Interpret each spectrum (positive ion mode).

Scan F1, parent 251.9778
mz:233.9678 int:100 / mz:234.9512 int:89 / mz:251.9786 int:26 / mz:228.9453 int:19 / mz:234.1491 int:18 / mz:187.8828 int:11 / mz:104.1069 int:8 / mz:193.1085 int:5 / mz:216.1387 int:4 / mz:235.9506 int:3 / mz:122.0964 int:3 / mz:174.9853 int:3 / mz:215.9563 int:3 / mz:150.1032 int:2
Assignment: Reads as inorganic or metal-containing ion. Estimated probability 0.80. Observed at 246 s.

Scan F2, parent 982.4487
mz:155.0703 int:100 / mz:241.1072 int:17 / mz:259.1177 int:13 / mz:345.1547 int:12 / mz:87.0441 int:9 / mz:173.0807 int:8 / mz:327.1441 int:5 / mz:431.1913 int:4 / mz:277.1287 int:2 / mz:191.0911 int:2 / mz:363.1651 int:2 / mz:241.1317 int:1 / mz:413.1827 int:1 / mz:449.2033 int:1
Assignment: Ion C44H72NO23+, likely [M+NH4]+ of C44H68O23; structure open. Estimated probability 0.87. Observed at 249 s.
Candidates for C44H68O23 [M+NH4]+, with the chance of each: CC(O)CC(=O)OC(C)CC(=O)OC(C)CC(=O)OC(C)CC(=O)OC(C)CC(=O)OC(C)CC(=O)OC(C)CC(=O)OC(C)CC(=O)OC(C)CC(=O)OC(C)CC(=O)OC(C)CC(=O)O (in silico), p=0.20; not listed, p=0.80

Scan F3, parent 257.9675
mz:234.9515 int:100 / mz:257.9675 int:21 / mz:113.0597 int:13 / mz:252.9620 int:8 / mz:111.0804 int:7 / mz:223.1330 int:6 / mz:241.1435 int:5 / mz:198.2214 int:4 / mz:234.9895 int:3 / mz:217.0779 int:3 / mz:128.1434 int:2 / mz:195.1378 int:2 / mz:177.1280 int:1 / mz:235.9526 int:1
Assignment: No confident match or formula. Observed at 254 s.

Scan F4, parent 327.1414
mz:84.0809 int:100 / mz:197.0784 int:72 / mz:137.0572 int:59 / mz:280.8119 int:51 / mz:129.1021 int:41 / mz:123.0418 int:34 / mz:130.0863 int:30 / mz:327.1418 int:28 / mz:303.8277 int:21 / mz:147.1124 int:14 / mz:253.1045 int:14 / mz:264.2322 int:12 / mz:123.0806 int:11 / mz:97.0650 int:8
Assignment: Small ions: 147.1124 C6H15N2O2+, 130.0863 C6H12NO2+, 129.1021 C6H13N2O+, 97.0650 C6H9O+, 84.0809 C5H10N+. Formula candidates: C12H19N6O5+ (80% of fragment height). Observed at 248 s.

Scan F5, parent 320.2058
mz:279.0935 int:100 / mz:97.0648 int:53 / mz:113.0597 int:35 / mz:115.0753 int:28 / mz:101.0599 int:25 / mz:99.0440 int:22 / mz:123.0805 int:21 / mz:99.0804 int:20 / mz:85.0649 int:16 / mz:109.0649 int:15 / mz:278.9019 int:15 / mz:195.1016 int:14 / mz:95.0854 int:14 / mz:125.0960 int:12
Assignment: Small ions: 115.0753 C6H11O2+, 113.0597 C6H9O2+, 109.0649 C7H9O+, 101.0599 C5H9O2+, 99.0804 C6H11O+, 99.0440 C5H7O2+, 97.0648 C6H9O+, 85.0649 C5H9O+. Observed at 258 s.

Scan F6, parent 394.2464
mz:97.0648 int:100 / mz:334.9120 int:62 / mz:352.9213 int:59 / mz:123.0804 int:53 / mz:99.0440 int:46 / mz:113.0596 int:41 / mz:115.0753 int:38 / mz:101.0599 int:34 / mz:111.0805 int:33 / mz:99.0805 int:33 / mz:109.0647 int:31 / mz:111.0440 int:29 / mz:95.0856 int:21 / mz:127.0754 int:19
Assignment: Small ions: 115.0753 C6H11O2+, 113.0596 C6H9O2+, 111.0805 C7H11O+, 109.0647 C7H9O+, 101.0599 C5H9O2+, 99.0805 C6H11O+, 99.0440 C5H7O2+, 97.0648 C6H9O+. Observed at 246 s.

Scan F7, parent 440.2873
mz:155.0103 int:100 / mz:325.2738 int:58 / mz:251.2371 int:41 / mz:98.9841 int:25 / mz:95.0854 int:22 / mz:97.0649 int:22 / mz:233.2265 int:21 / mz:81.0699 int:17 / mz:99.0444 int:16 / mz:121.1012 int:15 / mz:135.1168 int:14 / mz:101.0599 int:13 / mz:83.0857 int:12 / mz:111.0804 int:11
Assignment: Small ions: 135.1168 C10H15+, 121.1012 C9H13+, 101.0599 C5H9O2+, 99.0444 C5H7O2+, 97.0649 C6H9O+, 95.0854 C7H11+, 83.0857 C6H11+, 81.0699 C6H9+. Observed at 235 s.

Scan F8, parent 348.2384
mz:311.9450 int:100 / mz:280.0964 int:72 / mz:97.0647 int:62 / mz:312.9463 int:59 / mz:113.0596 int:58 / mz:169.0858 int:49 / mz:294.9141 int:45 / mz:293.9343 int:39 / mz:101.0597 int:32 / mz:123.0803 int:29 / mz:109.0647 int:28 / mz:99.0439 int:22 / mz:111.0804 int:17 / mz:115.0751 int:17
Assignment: Small ions: 115.0751 C6H11O2+, 113.0596 C6H9O2+, 111.0804 C7H11O+, 109.0647 C7H9O+, 101.0597 C5H9O2+, 99.0439 C5H7O2+, 97.0647 C6H9O+. Observed at 265 s.

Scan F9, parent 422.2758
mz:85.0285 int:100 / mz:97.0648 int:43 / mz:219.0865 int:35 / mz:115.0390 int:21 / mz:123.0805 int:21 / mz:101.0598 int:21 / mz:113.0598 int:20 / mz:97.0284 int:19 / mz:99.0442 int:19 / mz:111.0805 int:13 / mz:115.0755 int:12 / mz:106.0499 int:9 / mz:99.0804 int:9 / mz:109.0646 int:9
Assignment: Small ions: 115.0390 C5H7O3+, 113.0598 C6H9O2+, 111.0805 C7H11O+, 101.0598 C5H9O2+, 99.0442 C5H7O2+, 97.0648 C6H9O+, 97.0284 C5H5O2+, 85.0285 C4H5O2+. Observed at 244 s.

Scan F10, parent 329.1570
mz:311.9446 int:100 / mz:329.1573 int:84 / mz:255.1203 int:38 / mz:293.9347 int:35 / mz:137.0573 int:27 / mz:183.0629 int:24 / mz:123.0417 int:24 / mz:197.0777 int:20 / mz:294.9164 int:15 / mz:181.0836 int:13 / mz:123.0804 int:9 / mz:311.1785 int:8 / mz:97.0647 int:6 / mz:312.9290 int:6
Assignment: Tentative composition C14H26NaO7+. A better scan would help confirm this. Observed at 233 s.

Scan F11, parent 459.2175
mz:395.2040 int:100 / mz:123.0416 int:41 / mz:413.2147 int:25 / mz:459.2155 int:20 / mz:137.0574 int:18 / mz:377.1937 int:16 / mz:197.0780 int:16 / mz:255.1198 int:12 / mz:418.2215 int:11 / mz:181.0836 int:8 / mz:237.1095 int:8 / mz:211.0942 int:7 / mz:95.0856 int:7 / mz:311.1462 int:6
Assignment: Small ions: 95.0856 C7H11+. Observed at 273 s.

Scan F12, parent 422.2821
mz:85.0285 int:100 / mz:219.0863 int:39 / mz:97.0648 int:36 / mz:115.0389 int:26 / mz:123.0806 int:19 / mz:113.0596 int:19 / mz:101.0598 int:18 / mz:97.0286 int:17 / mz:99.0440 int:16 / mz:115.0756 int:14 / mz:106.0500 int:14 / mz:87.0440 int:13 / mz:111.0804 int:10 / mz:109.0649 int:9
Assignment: Small ions: 115.0756 C6H11O2+, 115.0389 C5H7O3+, 113.0596 C6H9O2+, 101.0598 C5H9O2+, 99.0440 C5H7O2+, 97.0648 C6H9O+, 97.0286 C5H5O2+, 85.0285 C4H5O2+. Observed at 240 s.

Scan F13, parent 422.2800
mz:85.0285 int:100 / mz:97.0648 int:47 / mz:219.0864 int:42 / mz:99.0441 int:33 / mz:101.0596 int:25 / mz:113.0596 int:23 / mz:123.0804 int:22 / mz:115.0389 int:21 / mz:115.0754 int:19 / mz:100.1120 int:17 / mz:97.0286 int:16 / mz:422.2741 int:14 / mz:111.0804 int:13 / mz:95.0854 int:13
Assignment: Small ions: 115.0754 C6H11O2+, 115.0389 C5H7O3+, 113.0596 C6H9O2+, 101.0596 C5H9O2+, 100.1120 C6H14N+, 99.0441 C5H7O2+, 97.0648 C6H9O+, 85.0285 C4H5O2+. Observed at 275 s.

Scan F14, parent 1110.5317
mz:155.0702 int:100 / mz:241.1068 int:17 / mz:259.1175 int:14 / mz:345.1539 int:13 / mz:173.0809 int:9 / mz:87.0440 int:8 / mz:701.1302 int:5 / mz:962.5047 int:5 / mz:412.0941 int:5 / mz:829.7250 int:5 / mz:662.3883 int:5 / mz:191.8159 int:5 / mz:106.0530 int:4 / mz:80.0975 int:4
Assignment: Small ions: 155.0702 C8H11O3+, 87.0440 C4H7O2+. Observed at 258 s.

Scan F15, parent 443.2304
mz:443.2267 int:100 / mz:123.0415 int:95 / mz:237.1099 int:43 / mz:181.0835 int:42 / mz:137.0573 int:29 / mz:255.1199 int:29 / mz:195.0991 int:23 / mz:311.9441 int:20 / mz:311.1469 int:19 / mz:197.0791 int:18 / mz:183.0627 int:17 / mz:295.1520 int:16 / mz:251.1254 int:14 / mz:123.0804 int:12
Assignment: Unassigned. Observed at 263 s.

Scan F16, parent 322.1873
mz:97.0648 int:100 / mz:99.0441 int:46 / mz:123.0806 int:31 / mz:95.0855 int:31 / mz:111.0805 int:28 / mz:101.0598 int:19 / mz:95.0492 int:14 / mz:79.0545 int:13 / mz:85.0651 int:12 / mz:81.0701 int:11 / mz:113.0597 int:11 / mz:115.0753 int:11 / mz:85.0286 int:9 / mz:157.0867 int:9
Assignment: Ion C14H28NO7+, likely [M+NH4]+ of C14H24O7; structure open. Estimated probability 0.76. Observed at 244 s.

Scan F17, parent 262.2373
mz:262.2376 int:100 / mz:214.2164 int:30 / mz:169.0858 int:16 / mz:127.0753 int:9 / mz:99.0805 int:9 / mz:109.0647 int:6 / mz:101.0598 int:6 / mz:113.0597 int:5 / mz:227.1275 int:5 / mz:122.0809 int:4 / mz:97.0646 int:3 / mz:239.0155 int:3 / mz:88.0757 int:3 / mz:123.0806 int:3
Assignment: Fragments: 214.2164 C13H28NO+, 127.0753 C7H11O2+, 113.0597 C6H9O2+, 109.0647 C7H9O+, 101.0598 C5H9O2+, 99.0805 C6H11O+. Tentative composition C14H32NO3+. Estimated probability 0.69. Observed at 274 s.
Candidates for C14H32NO3 [M]+, with the chance of each: CCCCCCCCCC[N+](O)(CCO)CCO (in silico), p=0.14; not listed, p=0.86

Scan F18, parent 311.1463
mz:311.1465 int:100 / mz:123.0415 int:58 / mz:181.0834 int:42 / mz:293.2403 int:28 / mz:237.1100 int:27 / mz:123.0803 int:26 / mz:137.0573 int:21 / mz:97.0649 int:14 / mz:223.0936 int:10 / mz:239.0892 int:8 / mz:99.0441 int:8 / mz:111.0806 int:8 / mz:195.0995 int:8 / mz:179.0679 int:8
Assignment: Ion C14H24NaO6+, likely [M+Na]+ of C14H24O6; structure open. Estimated probability 0.82. Observed at 271 s.

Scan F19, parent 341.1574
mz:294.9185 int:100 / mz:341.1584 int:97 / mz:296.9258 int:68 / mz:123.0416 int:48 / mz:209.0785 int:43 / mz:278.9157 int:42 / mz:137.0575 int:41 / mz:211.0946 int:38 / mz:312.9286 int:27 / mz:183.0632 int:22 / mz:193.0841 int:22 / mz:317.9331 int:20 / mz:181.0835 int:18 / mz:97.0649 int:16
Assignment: Tentative composition C15H26NaO7+. A better scan would help confirm this. Observed at 253 s.

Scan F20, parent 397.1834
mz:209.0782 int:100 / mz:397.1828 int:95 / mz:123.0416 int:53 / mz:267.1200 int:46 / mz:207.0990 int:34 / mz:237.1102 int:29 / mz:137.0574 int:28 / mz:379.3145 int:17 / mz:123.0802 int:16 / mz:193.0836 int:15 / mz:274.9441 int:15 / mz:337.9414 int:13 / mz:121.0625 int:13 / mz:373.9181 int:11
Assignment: Fragments: 209.0782 C9H14NaO4+, 123.0416 C5H8NaO2+. Ion C18H30NaO8+, likely [M+Na]+ of C18H30O8; structure open. Estimated probability 0.87. Observed at 266 s.

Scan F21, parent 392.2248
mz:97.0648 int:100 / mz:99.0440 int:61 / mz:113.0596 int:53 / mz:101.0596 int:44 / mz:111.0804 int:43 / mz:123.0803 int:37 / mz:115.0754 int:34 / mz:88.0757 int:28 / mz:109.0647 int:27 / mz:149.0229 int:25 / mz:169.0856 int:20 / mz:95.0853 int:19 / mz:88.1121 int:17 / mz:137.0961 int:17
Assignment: Formula candidates: C22H34NO3S+ (97% of fragment height). Top candidate: [M+H]+ of C22H33NO3S. Assuming C22H34NO3S+: main product ions: 115.0754 C6H11O2+, 113.0596 C6H9O2+, 111.0804 C7H11O+, 101.0596 C5H9O2+, 99.0440 C5H7O2+, 97.0648 C6H9O+. Observed at 280 s.

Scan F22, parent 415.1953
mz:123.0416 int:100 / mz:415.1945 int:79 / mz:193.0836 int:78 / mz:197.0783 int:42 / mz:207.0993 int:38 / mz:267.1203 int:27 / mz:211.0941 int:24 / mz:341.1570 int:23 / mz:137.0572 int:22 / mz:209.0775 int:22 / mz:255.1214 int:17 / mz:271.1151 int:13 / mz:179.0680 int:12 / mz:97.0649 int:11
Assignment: Ion C18H32NaO9+, likely [M+Na]+ of C18H32O9; structure open. Estimated probability 0.72. Observed at 246 s.

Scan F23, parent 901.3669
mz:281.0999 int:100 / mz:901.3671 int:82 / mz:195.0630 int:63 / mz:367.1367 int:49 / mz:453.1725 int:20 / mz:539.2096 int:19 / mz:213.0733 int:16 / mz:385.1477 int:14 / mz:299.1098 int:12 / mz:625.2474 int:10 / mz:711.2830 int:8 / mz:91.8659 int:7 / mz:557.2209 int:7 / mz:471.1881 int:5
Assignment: [M+Na]+ of C40H62O21; a weak lead is CC(O)CC(=O)OC(C)CC(=O)OC(C)CC(=O)OC(C)CC(=O)OC(C)CC(=O)OC(C)CC(=O)OC(C)CC(=O)OC(C)CC(=O)OC(C)CC(=O)OC(C)CC(=O)O or something close to it. Estimated probability 0.52. Observed at 238 s.
Candidates for C40H62O21 [M+Na]+, with the chance of each: CC(O)CC(=O)OC(C)CC(=O)OC(C)CC(=O)OC(C)CC(=O)OC(C)CC(=O)OC(C)CC(=O)OC(C)CC(=O)OC(C)CC(=O)OC(C)CC(=O)OC(C)CC(=O)O, p=0.45; not listed, p=0.55

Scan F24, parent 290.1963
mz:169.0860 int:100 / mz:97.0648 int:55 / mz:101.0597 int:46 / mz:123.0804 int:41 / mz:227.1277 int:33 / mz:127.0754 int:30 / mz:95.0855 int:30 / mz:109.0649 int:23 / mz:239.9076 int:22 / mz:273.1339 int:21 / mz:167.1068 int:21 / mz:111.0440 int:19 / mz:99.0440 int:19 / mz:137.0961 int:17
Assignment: Ion C14H28NO5+, likely [M+NH4]+ of C14H24O5; structure open. Estimated probability 0.88. Observed at 231 s.

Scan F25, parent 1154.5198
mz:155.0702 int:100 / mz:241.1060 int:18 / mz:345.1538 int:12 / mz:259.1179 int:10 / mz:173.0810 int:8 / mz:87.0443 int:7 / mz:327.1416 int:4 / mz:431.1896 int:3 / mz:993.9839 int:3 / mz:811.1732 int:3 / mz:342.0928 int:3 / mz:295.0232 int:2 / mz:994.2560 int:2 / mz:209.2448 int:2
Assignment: Ion C52H84NO27+, likely [M+NH4]+ of C52H80O27; structure open. Likely class: Carboxylic acids and derivatives. Estimated probability 0.87. Observed at 268 s.
Candidates for C52H80O27 [M+NH4]+, with the chance of each: CC(O)CC(=O)OC(C)CC(=O)OC(C)CC(=O)OC(C)CC(=O)OC(C)CC(=O)OC(C)CC(=O)OC(C)CC(=O)OC(C)CC(=O)OC(C)CC(=O)OC(C)CC(=O)OC(C)CC(=O)OC(C)CC(=O)OC(C)CC(=O)O (in silico), p=0.19; not listed, p=0.81

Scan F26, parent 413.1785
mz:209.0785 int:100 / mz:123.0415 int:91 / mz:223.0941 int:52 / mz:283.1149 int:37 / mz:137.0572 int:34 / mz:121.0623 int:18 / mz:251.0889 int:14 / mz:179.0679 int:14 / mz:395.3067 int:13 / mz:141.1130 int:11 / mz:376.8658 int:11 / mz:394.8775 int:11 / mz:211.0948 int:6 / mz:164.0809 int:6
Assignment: Ion C18H30NaO9+, likely [M+Na]+ of C18H30O9; structure open. Estimated probability 0.80. Observed at 276 s.

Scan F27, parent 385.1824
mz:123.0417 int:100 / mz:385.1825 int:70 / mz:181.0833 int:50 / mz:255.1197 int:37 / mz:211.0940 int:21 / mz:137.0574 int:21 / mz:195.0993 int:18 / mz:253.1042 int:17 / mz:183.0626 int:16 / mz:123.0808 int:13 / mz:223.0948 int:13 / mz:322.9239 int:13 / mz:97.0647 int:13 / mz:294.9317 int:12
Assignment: Fragment formulas: 255.1197 C11H20NaO5+, 211.0940 C9H16NaO4+, 181.0833 C8H14NaO3+, 123.0417 C5H8NaO2+. Tentative composition C17H30NaO8+. Estimated probability 0.60. Observed at 233 s.

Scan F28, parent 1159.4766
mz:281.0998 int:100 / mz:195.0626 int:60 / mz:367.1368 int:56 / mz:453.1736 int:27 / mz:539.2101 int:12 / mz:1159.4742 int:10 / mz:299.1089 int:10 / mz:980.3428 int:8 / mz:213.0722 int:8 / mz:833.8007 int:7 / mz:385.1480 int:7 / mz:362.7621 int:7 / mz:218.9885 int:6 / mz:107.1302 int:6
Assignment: Ion C52H80NaO27+, likely [M+Na]+ of C52H80O27; structure open. This ion alone may not settle the call. Estimated probability 0.82. Observed at 268 s.

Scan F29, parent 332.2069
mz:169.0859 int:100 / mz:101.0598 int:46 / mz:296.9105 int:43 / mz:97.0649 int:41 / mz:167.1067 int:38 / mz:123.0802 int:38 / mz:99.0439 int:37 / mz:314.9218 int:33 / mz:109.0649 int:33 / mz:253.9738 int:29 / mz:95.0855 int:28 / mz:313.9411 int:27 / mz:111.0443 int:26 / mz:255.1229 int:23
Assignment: Ion C16H30NO6+, likely [M+NH4]+ of C16H26O6; structure open. A better scan would help confirm this. Estimated probability 0.74. Observed at 229 s.

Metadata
Acquired on: Q Exactive
Study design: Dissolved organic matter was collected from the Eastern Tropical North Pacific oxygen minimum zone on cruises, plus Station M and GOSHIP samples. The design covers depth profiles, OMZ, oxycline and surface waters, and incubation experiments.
Run details: method: C18 reverse phase, Q Exactive, positive ESI; run type: blank
Data set: Lab ETNP 2017 and 2018
Accession: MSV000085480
